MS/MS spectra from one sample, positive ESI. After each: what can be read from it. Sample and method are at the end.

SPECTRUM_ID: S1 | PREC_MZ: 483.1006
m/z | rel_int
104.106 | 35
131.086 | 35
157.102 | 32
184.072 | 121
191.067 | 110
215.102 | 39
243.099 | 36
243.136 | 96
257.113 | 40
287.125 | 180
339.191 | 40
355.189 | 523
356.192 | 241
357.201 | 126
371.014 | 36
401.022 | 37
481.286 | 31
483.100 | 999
Small ions: 157.102 C12H13+, 131.086 C10H11+, 104.106 C5H14NO+. Formula: undetermined. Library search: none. Observed at 383 s.

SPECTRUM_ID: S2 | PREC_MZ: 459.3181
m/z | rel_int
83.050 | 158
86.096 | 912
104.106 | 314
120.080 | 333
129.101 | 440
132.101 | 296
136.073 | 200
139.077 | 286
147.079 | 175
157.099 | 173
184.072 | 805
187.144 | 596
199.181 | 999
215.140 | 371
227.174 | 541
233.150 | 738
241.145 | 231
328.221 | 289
Small ions: 120.080 C8H10N+, 104.106 C5H14NO+, 86.096 C5H12N+, 83.050 C5H7O+. Often a marker: 120.080 (phenylalanine immonium), 104.106 (choline); isomers are possible. Formula: undetermined. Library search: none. Observed at 261 s.

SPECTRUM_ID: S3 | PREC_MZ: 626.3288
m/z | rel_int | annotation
86.097 | 49 | C5H12N+
104.107 | 177 | C5H14NO+
124.999 | 30 | 
184.073 | 999 | C5H15NO4P+
185.077 | 59 | 
258.109 | 48 | C8H21NO6P+
478.990 | 34 | 
540.007 | 24 | 
541.006 | 97 | 
590.315 | 27 | 
608.319 | 66 | C28H51NO11P+
609.321 | 25 | 
622.027 | 34 | 
623.032 | 870 | 
623.251 | 37 | 
624.032 | 265 | 
624.315 | 53 | 
626.329 | 128 | C28H53NO12P+ (precursor)
Likely formula C28H52NO12P ([M+H]+, ion C28H53NO12P+). Observed at 252 s.

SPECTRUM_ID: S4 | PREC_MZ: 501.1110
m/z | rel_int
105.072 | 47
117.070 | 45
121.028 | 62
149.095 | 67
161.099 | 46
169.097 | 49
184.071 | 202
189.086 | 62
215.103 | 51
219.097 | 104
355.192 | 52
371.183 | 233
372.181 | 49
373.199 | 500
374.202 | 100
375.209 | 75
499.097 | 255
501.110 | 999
Small ions: 169.097 C8H13N2O2+, 117.070 C9H9+. Formula: undetermined. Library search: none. Observed at 327 s.

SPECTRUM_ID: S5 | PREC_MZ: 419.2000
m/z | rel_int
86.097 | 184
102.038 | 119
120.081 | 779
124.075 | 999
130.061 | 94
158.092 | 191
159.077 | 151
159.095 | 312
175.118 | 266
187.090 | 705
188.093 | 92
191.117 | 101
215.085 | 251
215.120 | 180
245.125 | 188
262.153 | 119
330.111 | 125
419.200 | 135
Small ions: 159.077 C6H11N2O3+, 158.092 C6H12N3O2+, 120.081 C8H10N+, 86.097 C5H12N+. Often a marker: 120.081 (phenylalanine immonium); isomers are possible. Formula: undetermined. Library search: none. Observed at 231 s.

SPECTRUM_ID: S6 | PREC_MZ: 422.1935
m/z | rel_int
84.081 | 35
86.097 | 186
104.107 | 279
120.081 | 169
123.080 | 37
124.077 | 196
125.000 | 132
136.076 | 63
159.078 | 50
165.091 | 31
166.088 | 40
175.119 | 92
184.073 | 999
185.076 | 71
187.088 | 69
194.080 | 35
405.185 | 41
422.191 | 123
Small ions: 136.076 C8H10NO+, 120.081 C8H10N+, 104.107 C5H14NO+, 86.097 C5H12N+. Often a marker: 120.081 (phenylalanine immonium), 104.107 (choline); isomers are possible. Formula: undetermined. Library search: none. Observed at 238 s.

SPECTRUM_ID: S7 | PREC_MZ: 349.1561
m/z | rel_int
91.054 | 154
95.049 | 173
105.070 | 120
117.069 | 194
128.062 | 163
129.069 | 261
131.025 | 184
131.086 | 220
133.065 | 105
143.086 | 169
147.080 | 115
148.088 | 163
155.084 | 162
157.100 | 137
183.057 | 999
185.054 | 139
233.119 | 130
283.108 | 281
Small ions: 143.086 C11H11+, 131.086 C10H11+, 129.069 C10H9+, 117.069 C9H9+, 105.070 C8H9+, 91.054 C7H7+. Often a marker: 91.054 (benzyl or tropylium); isomers are possible. Formula: undetermined. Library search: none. Observed at 361 s.

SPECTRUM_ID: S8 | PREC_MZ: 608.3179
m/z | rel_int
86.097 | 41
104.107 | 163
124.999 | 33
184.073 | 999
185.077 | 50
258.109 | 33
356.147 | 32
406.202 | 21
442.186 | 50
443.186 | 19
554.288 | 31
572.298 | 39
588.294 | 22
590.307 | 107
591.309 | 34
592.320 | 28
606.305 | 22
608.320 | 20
Losses from the precursor: H2O to 590.307. Small ions: 104.107 C5H14NO+. Often a marker: 104.107 (choline); isomers are possible. Formula: undetermined. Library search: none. Observed at 263 s.

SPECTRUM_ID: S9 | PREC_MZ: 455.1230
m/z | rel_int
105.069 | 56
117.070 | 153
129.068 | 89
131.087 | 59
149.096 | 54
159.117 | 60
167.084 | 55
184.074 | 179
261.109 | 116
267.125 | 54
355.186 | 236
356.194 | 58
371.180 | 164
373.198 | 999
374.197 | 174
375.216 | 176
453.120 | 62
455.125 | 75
Small ions: 159.117 C12H15+, 149.096 C10H13O+, 117.070 C9H9+. Formula: undetermined. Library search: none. Observed at 334 s.

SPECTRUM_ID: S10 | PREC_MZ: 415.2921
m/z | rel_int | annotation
86.097 | 627 | C5H12N+
120.081 | 95 | C8H10N+
124.076 | 70 | C7H10NO+
129.102 | 124 | C6H13N2O+
132.102 | 310 | C6H14NO2+
143.119 | 46 | C7H15N2O+
147.078 | 54 | 
152.056 | 115 | C4H10NO5+
157.134 | 376 | C8H17N2O+
164.072 | 61 | C9H10NO2+
184.073 | 53 | 
185.128 | 211 | C9H17N2O2+
185.165 | 999 | C10H21N2O+
186.167 | 99 | 
203.140 | 403 | C9H19N2O3+
213.160 | 390 | C11H21N2O2+
214.161 | 63 | 
229.120 | 46 | 
Likely formula C20H38N4O5 ([M+H]+, ion C20H39N4O5+). Class: Polypeptides. Observed at 252 s.

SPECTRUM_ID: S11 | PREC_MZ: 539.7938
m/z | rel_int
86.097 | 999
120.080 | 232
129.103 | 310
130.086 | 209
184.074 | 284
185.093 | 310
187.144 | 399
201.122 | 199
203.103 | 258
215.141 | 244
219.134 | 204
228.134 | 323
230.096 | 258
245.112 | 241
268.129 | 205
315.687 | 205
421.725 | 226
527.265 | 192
Small ions: 129.103 C6H13N2O+. Formula: undetermined. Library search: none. Observed at 233 s.

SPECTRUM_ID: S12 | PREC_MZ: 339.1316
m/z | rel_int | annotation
86.097 | 47 | C5H12N+
104.107 | 50 | C5H14NO+
129.099 | 55 | 
136.069 | 62 | 
137.060 | 48 | C8H9O2+
145.049 | 96 | 
217.071 | 999 | C10H12NNaO3+•
218.074 | 105 | 
337.121 | 67 | 
339.131 | 396 | C17H20N2NaO4+ (precursor)
Likely formula C17H20N2O4 ([M+Na]+, ion C17H20N2NaO4+). This ion alone may not settle the call. Observed at 279 s.

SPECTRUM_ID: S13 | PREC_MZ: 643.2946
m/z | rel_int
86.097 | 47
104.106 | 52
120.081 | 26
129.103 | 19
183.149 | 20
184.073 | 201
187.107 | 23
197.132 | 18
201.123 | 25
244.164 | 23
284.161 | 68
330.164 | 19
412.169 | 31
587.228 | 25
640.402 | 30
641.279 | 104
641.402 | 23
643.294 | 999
Small ions: 129.103 C6H13N2O+, 120.081 C8H10N+, 104.106 C5H14NO+, 86.097 C5H12N+. Often a marker: 104.106 (choline); isomers are possible. Formula: undetermined. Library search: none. Observed at 250 s.

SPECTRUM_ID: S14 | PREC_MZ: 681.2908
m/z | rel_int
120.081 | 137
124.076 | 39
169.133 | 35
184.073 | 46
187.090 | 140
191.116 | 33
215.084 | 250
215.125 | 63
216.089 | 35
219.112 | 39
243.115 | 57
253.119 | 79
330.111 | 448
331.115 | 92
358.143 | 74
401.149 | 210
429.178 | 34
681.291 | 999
Small ions: 124.076 C7H10NO+, 120.081 C8H10N+. Often a marker: 120.081 (phenylalanine immonium); isomers are possible. Formula: undetermined. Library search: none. Observed at 240 s.

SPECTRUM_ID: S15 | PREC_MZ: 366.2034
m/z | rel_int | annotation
84.081 | 115 | C5H10N+
86.096 | 180 | C5H12N+
103.054 | 95 | C8H7+
105.071 | 80 | 
107.085 | 71 | C8H11+
109.065 | 121 | C7H9O+
110.070 | 72 | 
120.081 | 999 | C8H10N+
121.082 | 188 | 
129.102 | 185 | C6H13N2O+
131.085 | 67 | C10H11+
132.098 | 101 | 
143.087 | 80 | 
144.079 | 70 | 
162.090 | 157 | 
169.100 | 78 | C13H13+
173.128 | 498 | C8H17N2O2+
207.113 | 248 | C11H15N2O2+
Likely formula C18H27N3O5 ([M+H]+, ion C18H28N3O5+). Observed at 247 s.
Structure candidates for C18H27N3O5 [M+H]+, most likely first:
  Phe-Ser-Ile, CCC(C)C(NC(=O)C(CO)NC(=O)C(N)Cc1ccccc1)C(=O)O (10%)
  Ser-Phe-Leu, CC(C)CC(NC(=O)C(Cc1ccccc1)NC(=O)C(N)CO)C(=O)O (10%)
  Ser-Leu-Phe, CC(C)CC(NC(=O)C(N)CO)C(=O)NC(Cc1ccccc1)C(=O)O (9%)
  Leu-Ser-Phe, CC(C)CC(N)C(=O)NC(CO)C(=O)NC(Cc1ccccc1)C(=O)O (7%)
  Ser-Phe-Ile, CCC(C)C(NC(=O)C(Cc1ccccc1)NC(=O)C(N)CO)C(=O)O (6%)
  not listed (58%)

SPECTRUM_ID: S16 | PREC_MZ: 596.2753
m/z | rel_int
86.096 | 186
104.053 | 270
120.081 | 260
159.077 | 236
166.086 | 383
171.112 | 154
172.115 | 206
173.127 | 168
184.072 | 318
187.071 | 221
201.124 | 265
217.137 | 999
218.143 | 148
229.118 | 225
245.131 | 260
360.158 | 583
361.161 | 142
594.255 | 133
Small ions: 120.081 C8H10N+, 86.096 C5H12N+. Often a marker: 120.081 (phenylalanine immonium); isomers are possible. Formula: undetermined. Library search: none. Observed at 257 s.

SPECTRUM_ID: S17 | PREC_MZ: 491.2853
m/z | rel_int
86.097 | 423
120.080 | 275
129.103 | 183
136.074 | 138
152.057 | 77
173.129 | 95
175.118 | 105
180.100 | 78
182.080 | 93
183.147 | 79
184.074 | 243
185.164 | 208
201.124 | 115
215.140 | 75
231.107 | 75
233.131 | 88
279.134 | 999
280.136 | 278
Small ions: 129.103 C6H13N2O+, 120.080 C8H10N+, 86.097 C5H12N+. Often a marker: 120.080 (phenylalanine immonium); isomers are possible. Formula: undetermined. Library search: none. Observed at 237 s.

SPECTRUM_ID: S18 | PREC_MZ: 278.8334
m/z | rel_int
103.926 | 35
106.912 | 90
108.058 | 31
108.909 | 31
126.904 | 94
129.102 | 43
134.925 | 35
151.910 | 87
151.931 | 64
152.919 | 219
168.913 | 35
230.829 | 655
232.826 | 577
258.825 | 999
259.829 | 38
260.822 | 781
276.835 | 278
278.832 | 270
Likely inorganic or metal-containing ion. Observed at 270 s.

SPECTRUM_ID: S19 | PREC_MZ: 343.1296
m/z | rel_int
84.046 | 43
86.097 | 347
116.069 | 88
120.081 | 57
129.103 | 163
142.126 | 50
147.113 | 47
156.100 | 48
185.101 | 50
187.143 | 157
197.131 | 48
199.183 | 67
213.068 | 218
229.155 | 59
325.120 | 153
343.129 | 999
Losses from the precursor: H2O to 325.120. Small ions: 147.113 C6H15N2O2+, 120.081 C8H10N+, 86.097 C5H12N+. Often a marker: 120.081 (phenylalanine immonium), 86.097 (leucine or isoleucine immonium); isomers are possible. Formula: undetermined. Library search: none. Observed at 235 s.

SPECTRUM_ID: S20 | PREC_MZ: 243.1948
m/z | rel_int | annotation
81.070 | 315 | C6H9+
83.086 | 98 | C6H11+
91.055 | 44 | 
95.086 | 999 | C7H11+
96.089 | 127 | 
99.079 | 50 | 
105.071 | 73 | C8H9+
107.083 | 55 | 
109.101 | 431 | C8H13+
110.104 | 51 | 
123.116 | 168 | C9H15+
137.129 | 70 | 
211.055 | 76 | 
226.081 | 71 | 
Likely formula C14H26O3 ([M+H]+, ion C14H27O3+). Observed at 352 s.

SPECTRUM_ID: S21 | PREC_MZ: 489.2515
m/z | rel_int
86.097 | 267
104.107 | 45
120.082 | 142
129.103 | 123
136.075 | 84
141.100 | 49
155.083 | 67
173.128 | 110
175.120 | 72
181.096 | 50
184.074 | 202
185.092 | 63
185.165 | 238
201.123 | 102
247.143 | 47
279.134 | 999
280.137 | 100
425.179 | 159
Small ions: 129.103 C6H13N2O+, 86.097 C5H12N+. Formula: undetermined. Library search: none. Observed at 236 s.

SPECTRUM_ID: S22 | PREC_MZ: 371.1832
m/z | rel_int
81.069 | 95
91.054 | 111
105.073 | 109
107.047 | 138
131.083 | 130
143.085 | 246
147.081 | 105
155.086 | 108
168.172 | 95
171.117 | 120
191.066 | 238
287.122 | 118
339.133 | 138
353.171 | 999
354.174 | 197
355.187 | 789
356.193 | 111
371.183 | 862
Composition C20H28NaO5+; not identified further. Observed at 307 s.

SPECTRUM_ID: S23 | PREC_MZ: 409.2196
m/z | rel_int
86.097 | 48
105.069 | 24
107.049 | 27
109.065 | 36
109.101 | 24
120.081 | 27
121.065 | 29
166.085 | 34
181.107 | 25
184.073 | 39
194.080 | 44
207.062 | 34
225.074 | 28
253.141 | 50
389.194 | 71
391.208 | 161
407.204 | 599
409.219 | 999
Tentative composition C20H34NaO7+. This scan alone may not settle the call. Observed at 274 s.

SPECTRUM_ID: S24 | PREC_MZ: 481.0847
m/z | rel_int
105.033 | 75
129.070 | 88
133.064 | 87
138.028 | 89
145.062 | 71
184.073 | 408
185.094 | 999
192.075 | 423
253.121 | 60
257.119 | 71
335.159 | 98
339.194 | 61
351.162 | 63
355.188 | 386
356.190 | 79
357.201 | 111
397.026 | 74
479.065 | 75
Small ions: 129.070 C10H9+. Formula: undetermined. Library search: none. Observed at 371 s.

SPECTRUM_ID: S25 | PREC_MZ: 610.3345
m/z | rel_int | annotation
86.097 | 35 | 
104.107 | 217 | C5H14NO+
125.000 | 28 | 
184.073 | 999 | C5H15NO4P+
185.076 | 60 | 
258.109 | 46 | C8H21NO6P+
356.146 | 37 | 
396.180 | 29 | 
442.183 | 53 | C17H33NO10P+
554.285 | 21 | 
556.301 | 22 | 
574.311 | 23 | 
590.309 | 49 | 
591.307 | 16 | 
592.322 | 62 | C28H51NO10P+
593.326 | 20 | 
608.321 | 113 | 
610.328 | 20 | 
Tentative composition C28H53NO11P+. Observed at 275 s.
Structure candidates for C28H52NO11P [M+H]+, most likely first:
  CCCCCC(O)C=CC1OC(O)CC(O)C1CC=CCCCC(=O)OC(CO)COP(=O)([O-])OCC[N+](C)(C)C (in silico) (10%)
  not listed (90%)

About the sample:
Organism: Asparagopsis armata
Instrument: maXis
Preparation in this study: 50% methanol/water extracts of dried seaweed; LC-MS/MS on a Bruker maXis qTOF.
Study design: Untargeted LC-MS/MS profiling of extracts from different seaweed species collected in Hawaii. The design compares species; there are no interventions.
Sample metadata: material: seaweed thallus; extract: 50% methanol/water
Project: Macroalgae samples from Kona, HI
